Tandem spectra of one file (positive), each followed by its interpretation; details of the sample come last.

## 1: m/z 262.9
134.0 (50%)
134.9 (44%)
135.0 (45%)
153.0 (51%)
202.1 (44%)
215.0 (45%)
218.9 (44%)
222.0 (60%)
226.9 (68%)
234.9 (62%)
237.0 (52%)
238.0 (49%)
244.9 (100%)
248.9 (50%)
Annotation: Reads as inorganic or metal-containing ion. (p = 0.65). Observed at 7.5 min.

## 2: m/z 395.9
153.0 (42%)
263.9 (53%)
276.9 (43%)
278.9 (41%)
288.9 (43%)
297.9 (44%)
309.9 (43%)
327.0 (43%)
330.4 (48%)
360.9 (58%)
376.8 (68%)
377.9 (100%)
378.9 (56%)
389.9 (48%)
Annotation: Reads as inorganic or metal-containing ion. (p = 0.65). Observed at 7.4 min.

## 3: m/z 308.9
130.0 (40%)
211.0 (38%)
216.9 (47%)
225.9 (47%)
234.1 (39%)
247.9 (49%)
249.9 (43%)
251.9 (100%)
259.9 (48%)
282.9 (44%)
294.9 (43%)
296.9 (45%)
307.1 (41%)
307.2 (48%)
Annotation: Reads as inorganic or metal-containing ion. (p = 0.65). Observed at 7.3 min.

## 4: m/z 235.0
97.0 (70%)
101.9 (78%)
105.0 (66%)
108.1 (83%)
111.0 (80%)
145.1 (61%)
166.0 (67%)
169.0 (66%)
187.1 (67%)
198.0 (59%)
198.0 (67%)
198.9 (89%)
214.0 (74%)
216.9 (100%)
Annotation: Reads as inorganic or metal-containing ion. (p = 0.65). Observed at 8.6 min.

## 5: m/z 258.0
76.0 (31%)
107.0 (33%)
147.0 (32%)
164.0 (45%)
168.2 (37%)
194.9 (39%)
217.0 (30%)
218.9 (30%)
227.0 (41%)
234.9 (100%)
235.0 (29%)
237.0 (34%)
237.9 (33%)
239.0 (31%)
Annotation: Reads as inorganic or metal-containing ion. (p = 0.65). Observed at 7.5 min.

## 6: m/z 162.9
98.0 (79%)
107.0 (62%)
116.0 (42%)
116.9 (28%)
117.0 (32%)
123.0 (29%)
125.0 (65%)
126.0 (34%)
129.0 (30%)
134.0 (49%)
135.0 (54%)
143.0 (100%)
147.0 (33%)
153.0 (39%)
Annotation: Reads as inorganic or metal-containing ion. (p = 0.65). Observed at 7.4 min.

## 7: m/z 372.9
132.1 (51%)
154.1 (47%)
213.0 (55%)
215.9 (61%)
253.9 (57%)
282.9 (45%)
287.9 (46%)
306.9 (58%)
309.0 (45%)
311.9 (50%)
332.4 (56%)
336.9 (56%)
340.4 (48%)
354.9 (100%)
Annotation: Reads as inorganic or metal-containing ion. (p = 0.65). Observed at 8.3 min.

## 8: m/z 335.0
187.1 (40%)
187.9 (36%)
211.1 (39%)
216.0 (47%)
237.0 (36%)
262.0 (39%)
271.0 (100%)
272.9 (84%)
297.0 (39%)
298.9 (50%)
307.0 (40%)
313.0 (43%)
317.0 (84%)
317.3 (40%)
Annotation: Reads as inorganic or metal-containing ion. (p = 0.65). Observed at 8.6 min.

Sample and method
Source: Mus musculus
Mass spectrometer: maXis
Study design: Mass spectrometry of mouse samples from a maternal immune stimulation model of autism. Samples cover feces, intestine, cecum, brain and serum, plus plant feed and control runs.
Material: serum
Study: Autism MIA mouse model 20140808
MassIVE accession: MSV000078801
